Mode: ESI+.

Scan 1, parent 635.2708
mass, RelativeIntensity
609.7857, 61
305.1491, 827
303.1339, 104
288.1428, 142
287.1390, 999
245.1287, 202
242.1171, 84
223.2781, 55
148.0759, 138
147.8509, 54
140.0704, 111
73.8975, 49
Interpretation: C33H39N4O9+; most likely C33H38N4O9 as [M+H]+. No structure assigned. Confidence 0.74. RT = 3.6 min

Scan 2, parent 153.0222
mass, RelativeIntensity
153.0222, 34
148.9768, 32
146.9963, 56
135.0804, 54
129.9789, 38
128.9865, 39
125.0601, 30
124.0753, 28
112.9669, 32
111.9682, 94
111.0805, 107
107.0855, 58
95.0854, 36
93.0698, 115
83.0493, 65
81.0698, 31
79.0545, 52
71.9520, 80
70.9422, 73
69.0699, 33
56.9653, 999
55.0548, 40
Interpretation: Likely inorganic or metal-containing ion. Confidence 0.80. RT = 3.7 min

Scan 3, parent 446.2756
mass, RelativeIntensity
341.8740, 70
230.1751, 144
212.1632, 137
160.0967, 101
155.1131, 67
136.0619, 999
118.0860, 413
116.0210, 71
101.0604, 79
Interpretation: Small ions: 160.0967 C7H14NO3+, 136.0619 C5H6N5+, 118.0860 C5H12NO2+. Commonly read as 136.0619 (protonated adenine), though other structures fit. Candidate ion formulas, none certain: C23H36N5O4+, score 0.18. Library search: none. RT = 3.9 min

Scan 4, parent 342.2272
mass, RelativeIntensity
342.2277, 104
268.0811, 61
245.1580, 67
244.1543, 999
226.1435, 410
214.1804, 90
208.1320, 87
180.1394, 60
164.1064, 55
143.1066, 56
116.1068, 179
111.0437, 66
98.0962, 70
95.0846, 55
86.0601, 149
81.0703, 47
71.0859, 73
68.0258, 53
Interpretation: Ion formula probably C18H32NO5+. Confidence 0.82. RT = 4.1 min

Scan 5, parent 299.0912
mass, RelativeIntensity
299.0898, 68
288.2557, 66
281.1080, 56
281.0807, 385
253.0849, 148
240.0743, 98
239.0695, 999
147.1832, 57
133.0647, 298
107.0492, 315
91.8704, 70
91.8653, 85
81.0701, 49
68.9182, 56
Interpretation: Neutral losses: H2O to 281.0807, CH2O2 to 253.0849, C2H4O2 to 239.0695. C17H15O5+; most likely C17H14O5 as [M+H]+. No structure assigned. Confidence 0.88. RT = 4.2 min.
Chance of each structure for C17H14O5 [M+H]+: 3-(1,8-dihydroxy-9-oxo-10H-anthracen-2-yl)propanoic acid, O=C(O)CCc1ccc2c(c1O)C(=O)c1c(O)cccc1C2 0.12 | something else 0.88

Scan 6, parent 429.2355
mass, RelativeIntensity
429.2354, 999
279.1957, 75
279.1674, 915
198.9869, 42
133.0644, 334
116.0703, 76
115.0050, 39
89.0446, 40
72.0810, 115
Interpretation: Small ions: 133.0644 C9H9O+, 116.0703 C5H10NO2+, 72.0810 C4H10N+. No confident formula. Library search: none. RT = 4.7 min

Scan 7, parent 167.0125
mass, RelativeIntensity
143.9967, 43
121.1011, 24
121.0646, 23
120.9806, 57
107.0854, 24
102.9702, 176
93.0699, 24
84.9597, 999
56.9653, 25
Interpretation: Likely inorganic or metal-containing ion. Confidence 0.80. RT = 4.7 min

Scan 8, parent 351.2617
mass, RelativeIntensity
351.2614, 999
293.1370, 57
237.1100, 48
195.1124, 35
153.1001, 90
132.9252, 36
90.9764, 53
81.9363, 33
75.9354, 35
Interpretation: Ion formula C18H36N2NaO3+; adduct and structure open. Another ion of the same compound would help confirm this. RT = 5.0 min

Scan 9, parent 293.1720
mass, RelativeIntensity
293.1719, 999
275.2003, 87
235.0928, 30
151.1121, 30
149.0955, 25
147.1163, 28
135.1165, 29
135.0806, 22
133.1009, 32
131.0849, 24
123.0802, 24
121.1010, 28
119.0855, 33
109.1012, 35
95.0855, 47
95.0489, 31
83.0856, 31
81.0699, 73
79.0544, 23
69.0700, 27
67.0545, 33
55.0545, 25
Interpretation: C15H26NaO4+; most likely C15H26O4 as [M+Na]+. No structure assigned. Confidence 0.72. RT = 5.2 min

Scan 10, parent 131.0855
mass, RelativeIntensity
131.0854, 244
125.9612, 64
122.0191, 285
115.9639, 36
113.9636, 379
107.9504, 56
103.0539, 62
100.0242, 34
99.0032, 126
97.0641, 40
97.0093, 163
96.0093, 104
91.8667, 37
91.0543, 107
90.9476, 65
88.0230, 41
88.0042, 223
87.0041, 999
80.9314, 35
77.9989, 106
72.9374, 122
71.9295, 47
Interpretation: Ion formula probably C10H11+. Some main peaks are unassigned, so the spectrum may be mixed. RT = 5.4 min

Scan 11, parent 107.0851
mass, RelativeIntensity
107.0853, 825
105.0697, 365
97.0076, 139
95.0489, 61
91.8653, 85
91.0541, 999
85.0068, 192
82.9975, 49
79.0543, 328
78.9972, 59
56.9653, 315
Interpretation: Neutral losses: C2H4 to 79.0543. Ion formula C8H11+; adduct and structure open. A better scan would help confirm this. Confidence 0.97. RT = 5.5 min

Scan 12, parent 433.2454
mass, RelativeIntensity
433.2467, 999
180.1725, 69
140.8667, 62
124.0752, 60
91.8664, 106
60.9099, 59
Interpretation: Ion formula probably C23H29N8O+. RT = 5.6 min

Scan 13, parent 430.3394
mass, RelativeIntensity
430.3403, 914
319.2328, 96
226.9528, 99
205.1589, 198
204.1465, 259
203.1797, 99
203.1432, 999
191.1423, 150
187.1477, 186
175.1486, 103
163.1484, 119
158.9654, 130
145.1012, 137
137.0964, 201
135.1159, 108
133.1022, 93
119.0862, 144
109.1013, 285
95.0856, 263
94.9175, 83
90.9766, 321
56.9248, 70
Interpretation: Small ions: 163.1484 C12H19+, 145.1012 C11H13+, 137.0964 C9H13O+, 109.1013 C8H13+, 95.0856 C7H11+. No confident formula. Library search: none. RT = 6.2 min

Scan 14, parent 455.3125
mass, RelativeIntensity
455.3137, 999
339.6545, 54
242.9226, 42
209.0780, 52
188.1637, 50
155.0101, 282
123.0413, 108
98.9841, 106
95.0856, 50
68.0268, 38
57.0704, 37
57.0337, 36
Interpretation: C27H44NaO4+; most likely C27H44O4 as [M+Na]+. No structure assigned. Another ion of the same compound would help confirm this. Confidence 0.88. RT = 6.4 min

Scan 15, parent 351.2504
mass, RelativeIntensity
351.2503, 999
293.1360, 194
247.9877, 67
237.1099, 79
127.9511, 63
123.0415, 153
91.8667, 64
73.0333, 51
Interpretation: Ion formula probably C19H36NaO4+. RT = 6.4 min

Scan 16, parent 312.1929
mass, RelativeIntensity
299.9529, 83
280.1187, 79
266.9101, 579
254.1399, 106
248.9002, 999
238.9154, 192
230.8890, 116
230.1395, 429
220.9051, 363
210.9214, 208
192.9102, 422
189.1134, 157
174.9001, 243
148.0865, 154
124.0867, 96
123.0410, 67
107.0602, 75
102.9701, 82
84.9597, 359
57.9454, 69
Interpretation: Small ions: 148.0865 C8H10N3+, 124.0867 C6H10N3+, 107.0602 C6H7N2+. No confident formula. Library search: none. RT = 12.0 min

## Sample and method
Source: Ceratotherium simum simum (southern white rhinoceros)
Mass spectrometer: Q Exactive
Method: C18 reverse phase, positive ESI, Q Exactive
Sex: female
Extract: methanol-water (1:1)
Material: feces
Setting: zoo
Latitude and longitude as deposited: 32.88 N, 117.23 W
Health: healthy
Study: SD Zoo - Rhino fecal samples 2019
Tags: Rhino, fecal
